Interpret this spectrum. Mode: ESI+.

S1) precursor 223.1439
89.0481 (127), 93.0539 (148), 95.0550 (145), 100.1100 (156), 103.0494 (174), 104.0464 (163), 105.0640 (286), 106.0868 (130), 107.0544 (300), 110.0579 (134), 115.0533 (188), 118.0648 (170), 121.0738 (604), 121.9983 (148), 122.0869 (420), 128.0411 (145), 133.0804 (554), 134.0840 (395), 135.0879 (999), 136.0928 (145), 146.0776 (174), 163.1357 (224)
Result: Best ion formula, uncertain: C12H19N2O2+. Much of the strong signal is not assigned to this ion. Eluted at 12.9 min.

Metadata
Sample origin: Microbacteriaceae
MS platform: micrOTOF-Q II
Sample metadata: material: bacterial culture extract; setting: marine, Antarctica; insecticidal activity class: C; method: C18 reverse phase, ESI positive, micrOTOF-Q II; medium: A1 liquid medium; extract: ethyl acetate
Study: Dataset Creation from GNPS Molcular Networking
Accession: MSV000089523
